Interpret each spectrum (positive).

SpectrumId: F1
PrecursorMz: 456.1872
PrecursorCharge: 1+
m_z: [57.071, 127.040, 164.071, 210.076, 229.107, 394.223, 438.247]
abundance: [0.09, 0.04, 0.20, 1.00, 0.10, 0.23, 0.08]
Best ion formula, uncertain: C21H30NO10+. This scan alone may not settle the call. Estimated probability 0.79. Elutes at 3.7 min.

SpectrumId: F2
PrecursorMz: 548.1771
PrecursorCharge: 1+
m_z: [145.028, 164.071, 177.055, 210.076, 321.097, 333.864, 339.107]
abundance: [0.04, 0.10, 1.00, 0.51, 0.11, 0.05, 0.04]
Fragments: 210.076 C10H12NO4+, 177.055 C10H9O3+. Tentatively COC(=O)C1Cc2cc(O)c(OC3OC(CO)C(O)C(O)C3O)cc2N1C(=O)C=Cc1ccc(O)c(OC)c1 or a related isomer (C26H29NO12, [M+H]+). Class: Organooxygen compounds. Estimated probability 0.51. Elutes at 3.7 min.

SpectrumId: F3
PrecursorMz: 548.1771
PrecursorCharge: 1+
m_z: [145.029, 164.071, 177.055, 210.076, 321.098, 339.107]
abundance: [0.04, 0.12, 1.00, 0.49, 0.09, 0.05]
Assigned ions: 339.107 C16H19O8+, 321.098 C16H17O7+, 210.076 C10H12NO4+, 177.055 C10H9O3+, 164.071 C9H10NO2+, 145.029 C9H5O2+. Tentatively COC(=O)C1Cc2cc(O)c(OC3OC(CO)C(O)C(O)C3O)cc2N1C(=O)C=Cc1ccc(O)c(OC)c1 or a related isomer (C26H29NO12, [M+H]+). Class: Organooxygen compounds. Estimated probability 0.51. Elutes at 3.8 min.

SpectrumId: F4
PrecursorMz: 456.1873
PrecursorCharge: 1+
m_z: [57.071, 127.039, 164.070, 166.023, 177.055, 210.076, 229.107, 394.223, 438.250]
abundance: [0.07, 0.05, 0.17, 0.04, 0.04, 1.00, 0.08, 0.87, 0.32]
Best ion formula, uncertain: C21H30NO10+. This scan alone may not settle the call. Elutes at 3.8 min.

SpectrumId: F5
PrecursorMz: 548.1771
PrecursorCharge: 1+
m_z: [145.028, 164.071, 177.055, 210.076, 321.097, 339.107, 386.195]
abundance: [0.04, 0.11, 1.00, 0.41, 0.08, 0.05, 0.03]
Peaks explained: 321.097 C16H17O7+, 210.076 C10H12NO4+, 177.055 C10H9O3+, 164.071 C9H10NO2+. Tentatively COC(=O)C1Cc2cc(O)c(OC3OC(CO)C(O)C(O)C3O)cc2N1C(=O)C=Cc1ccc(O)c(OC)c1 or a related isomer (C26H29NO12, [M+H]+). Class: Organooxygen compounds. Estimated probability 0.51. Elutes at 3.8 min.

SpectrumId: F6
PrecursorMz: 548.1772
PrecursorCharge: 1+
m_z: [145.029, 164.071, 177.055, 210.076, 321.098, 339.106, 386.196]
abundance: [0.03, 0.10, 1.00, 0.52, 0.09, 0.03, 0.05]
Assigned ions: 321.098 C16H17O7+, 210.076 C10H12NO4+, 177.055 C10H9O3+, 164.071 C9H10NO2+. Tentatively COC(=O)C1Cc2cc(O)c(OC3OC(CO)C(O)C(O)C3O)cc2N1C(=O)C=Cc1ccc(O)c(OC)c1 or a related isomer (C26H29NO12, [M+H]+). Class: Organooxygen compounds. Estimated probability 0.51. Elutes at 3.8 min.

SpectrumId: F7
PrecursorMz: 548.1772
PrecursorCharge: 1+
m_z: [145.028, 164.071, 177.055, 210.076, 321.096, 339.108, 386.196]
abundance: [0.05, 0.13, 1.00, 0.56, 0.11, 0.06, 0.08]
Main product ions: 321.096 C16H17O7+, 210.076 C10H12NO4+, 177.055 C10H9O3+, 164.071 C9H10NO2+. Tentatively COC(=O)C1Cc2cc(O)c(OC3OC(CO)C(O)C(O)C3O)cc2N1C(=O)C=Cc1ccc(O)c(OC)c1 or a related isomer (C26H29NO12, [M+H]+). Class: Organooxygen compounds. Estimated probability 0.51. Elutes at 3.8 min.

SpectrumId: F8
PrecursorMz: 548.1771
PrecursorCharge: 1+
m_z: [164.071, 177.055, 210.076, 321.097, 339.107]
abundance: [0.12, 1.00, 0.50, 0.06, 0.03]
Main product ions: 321.097 C16H17O7+, 210.076 C10H12NO4+, 177.055 C10H9O3+, 164.071 C9H10NO2+. Tentatively COC(=O)C1Cc2cc(O)c(OC3OC(CO)C(O)C(O)C3O)cc2N1C(=O)C=Cc1ccc(O)c(OC)c1 or a related isomer (C26H29NO12, [M+H]+). Class: Organooxygen compounds. Estimated probability 0.51. Elutes at 3.8 min.

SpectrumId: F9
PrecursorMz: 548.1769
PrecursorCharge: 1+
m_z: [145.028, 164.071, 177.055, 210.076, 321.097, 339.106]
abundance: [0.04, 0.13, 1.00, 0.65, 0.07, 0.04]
Peaks explained: 210.076 C10H12NO4+, 177.055 C10H9O3+, 164.071 C9H10NO2+. Tentatively COC(=O)C1Cc2cc(O)c(OC3OC(CO)C(O)C(O)C3O)cc2N1C(=O)C=Cc1ccc(O)c(OC)c1 or a related isomer (C26H29NO12, [M+H]+). Class: Organooxygen compounds. Estimated probability 0.51. Elutes at 3.8 min.

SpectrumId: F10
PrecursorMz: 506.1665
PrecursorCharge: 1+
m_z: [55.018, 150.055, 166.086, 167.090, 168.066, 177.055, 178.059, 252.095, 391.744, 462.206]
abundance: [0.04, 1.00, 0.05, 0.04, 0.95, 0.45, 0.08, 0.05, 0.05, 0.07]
Fragments: 177.055 C10H9O3+, 168.066 C8H10NO3+, 166.086 C9H12NO2+, 150.055 C8H8NO2+. Ion C24H28NO11+, likely [M+H]+ of C24H27NO11; structure open. Estimated probability 0.71. Elutes at 3.8 min.
Chance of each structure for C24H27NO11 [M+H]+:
CC(=O)NC1C(Oc2ccc3c(C)cc(=O)oc3c2)OC(COC(C)=O)C(OC(C)=O)C1OC(C)=O (39%)
COC(=O)c1ccccc1OC1OC2COC(c3ccco3)OC2C(OC(C)C(=O)O)C1NC(C)=O (4%)
something else (57%)

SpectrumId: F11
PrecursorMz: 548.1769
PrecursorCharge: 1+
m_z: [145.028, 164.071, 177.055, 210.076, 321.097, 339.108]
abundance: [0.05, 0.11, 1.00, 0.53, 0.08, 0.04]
Peaks explained: 210.076 C10H12NO4+, 177.055 C10H9O3+. Tentatively COC(=O)C1Cc2cc(O)c(OC3OC(CO)C(O)C(O)C3O)cc2N1C(=O)C=Cc1ccc(O)c(OC)c1 or a related isomer (C26H29NO12, [M+H]+). Class: Organooxygen compounds. Estimated probability 0.51. Elutes at 3.9 min.

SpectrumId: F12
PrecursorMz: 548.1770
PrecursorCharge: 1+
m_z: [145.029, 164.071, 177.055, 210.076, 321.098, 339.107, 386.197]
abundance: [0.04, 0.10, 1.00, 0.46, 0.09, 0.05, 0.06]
Fragments: 386.197 C22H28NO5+, 339.107 C16H19O8+, 321.098 C16H17O7+, 210.076 C10H12NO4+, 177.055 C10H9O3+, 164.071 C9H10NO2+. Tentatively COC(=O)C1Cc2cc(O)c(OC3OC(CO)C(O)C(O)C3O)cc2N1C(=O)C=Cc1ccc(O)c(OC)c1 or a related isomer (C26H29NO12, [M+H]+). Class: Organooxygen compounds. Estimated probability 0.51. Elutes at 3.9 min.

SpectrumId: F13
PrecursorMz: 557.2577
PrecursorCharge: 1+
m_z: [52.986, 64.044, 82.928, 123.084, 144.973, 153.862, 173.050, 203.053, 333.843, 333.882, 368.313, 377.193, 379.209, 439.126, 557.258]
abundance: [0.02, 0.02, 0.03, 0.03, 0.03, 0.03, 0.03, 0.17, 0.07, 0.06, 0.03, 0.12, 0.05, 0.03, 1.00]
Fragment formulas: 379.209 C19H32NaO6+, 377.193 C19H30NaO6+, 203.053 C6H12NaO6+. Best ion formula, uncertain: C25H42NaO12+. Elutes at 3.9 min.

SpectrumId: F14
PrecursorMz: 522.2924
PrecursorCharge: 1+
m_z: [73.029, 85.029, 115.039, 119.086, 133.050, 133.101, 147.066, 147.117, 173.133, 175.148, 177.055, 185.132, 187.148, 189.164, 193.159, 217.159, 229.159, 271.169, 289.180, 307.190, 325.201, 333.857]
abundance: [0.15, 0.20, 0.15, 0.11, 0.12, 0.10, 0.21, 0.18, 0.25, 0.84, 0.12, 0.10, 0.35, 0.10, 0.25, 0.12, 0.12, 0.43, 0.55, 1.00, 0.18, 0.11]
Ion C24H44NO11+, likely [M+NH4]+ of C24H40O11; structure open. Estimated probability 0.97. Elutes at 3.9 min.

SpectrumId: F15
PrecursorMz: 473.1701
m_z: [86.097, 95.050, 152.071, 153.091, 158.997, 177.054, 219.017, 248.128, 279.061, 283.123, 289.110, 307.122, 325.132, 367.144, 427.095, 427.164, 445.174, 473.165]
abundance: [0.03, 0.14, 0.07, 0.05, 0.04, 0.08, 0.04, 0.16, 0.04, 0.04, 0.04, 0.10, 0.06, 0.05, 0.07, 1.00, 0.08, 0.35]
Mass differences fit CH2O2 to 427.164. Fragments with one fitting formula: 152.071 C8H10NO2+, 95.050 C6H7O+. Formula candidates: C19H29N4O8S+ (score 0.18, explains 89%). Elutes at 3.9 min.

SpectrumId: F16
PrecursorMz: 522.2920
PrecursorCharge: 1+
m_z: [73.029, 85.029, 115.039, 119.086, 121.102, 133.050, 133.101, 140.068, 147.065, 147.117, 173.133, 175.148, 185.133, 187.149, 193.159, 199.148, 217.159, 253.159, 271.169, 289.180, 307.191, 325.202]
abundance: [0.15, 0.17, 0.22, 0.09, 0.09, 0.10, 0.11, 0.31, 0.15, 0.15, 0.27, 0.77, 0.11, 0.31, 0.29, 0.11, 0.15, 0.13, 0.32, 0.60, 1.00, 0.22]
Peaks explained: 325.202 C18H29O5+, 271.169 C18H23O2+, 193.159 C13H21O+, 187.149 C14H19+, 175.148 C13H19+, 173.133 C13H17+. Ion C24H44NO11+, likely [M+NH4]+ of C24H40O11; structure open. Estimated probability 0.97. Elutes at 3.9 min.

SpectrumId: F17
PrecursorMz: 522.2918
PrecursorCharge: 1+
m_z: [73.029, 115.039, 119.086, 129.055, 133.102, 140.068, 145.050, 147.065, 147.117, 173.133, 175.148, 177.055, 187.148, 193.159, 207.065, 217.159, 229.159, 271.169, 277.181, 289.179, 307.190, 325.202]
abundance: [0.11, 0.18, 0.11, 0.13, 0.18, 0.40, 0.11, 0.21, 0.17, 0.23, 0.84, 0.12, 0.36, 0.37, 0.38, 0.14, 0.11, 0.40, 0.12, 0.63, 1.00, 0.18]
Fragment formulas: 271.169 C18H23O2+, 207.065 C11H11O4+, 193.159 C13H21O+, 175.148 C13H19+. Ion C24H44NO11+, likely [M+NH4]+ of C24H40O11; structure open. Estimated probability 0.95. Elutes at 4.0 min.

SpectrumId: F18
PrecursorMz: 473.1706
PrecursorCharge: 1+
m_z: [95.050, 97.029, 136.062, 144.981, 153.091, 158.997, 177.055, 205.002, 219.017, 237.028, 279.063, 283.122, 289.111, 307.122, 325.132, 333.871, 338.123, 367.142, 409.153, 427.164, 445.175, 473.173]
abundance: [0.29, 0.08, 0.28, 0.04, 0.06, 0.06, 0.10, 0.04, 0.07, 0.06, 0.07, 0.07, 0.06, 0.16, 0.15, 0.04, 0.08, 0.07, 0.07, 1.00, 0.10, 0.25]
Mass differences fit CO to 445.175, CH2O2 to 427.164. Fragments with one fitting formula: 136.062 C5H6N5+, 97.029 C5H5O2+, 95.050 C6H7O+. Often a marker: 136.062 (protonated adenine); isomers are possible. Formula candidates: C19H29N4O8S+ (score 0.25, explains 92%). Elutes at 4.0 min.

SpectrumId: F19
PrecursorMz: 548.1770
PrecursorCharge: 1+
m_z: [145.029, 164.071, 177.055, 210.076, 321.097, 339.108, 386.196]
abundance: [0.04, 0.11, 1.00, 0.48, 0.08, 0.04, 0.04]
Main product ions: 321.097 C16H17O7+, 210.076 C10H12NO4+, 177.055 C10H9O3+, 164.071 C9H10NO2+. Tentatively COC(=O)C1Cc2cc(O)c(OC3OC(CO)C(O)C(O)C3O)cc2N1C(=O)C=Cc1ccc(O)c(OC)c1 or a related isomer (C26H29NO12, [M+H]+). Class: Organooxygen compounds. Estimated probability 0.51. Elutes at 4.0 min.

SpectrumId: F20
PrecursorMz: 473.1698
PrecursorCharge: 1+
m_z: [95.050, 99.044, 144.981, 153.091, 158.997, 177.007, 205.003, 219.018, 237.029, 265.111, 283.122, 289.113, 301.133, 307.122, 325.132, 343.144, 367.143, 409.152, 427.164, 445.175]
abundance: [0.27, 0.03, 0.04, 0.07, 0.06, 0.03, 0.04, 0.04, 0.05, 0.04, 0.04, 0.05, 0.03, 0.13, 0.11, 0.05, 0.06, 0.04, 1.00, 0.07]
Mass differences fit CH2O2 to 427.164. Fragments with one fitting formula: 95.050 C6H7O+. Formula candidates: C19H29N4O8S+ (score 0.21, explains 97%). Elutes at 4.0 min.

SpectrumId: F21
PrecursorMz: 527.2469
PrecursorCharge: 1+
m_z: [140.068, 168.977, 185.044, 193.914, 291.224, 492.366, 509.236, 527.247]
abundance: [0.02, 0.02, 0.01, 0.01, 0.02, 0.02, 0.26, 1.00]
Mass differences fit H2O to 509.236. Ion C24H40NaO11+, likely [M+Na]+ of C24H40O11; structure open. Another ion of the same compound would help confirm this. Estimated probability 0.89. Elutes at 4.1 min.

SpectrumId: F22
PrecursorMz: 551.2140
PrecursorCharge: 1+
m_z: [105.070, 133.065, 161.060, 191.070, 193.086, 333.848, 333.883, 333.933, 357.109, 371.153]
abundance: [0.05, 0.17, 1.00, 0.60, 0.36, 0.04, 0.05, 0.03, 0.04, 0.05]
Fragment formulas: 193.086 C11H13O3+, 191.070 C11H11O3+, 161.060 C10H9O2+, 133.065 C9H9O+, 105.070 C8H9+. Ion C27H35O12+, likely [M+H]+ of C27H34O12; structure open. Estimated probability 0.73. Elutes at 4.1 min.

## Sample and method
Organism or sample type: Celosia argentea
Acquired on: Orbitrap Fusion
Material: leaf
Setting: botanical garden, adult live plants
Title: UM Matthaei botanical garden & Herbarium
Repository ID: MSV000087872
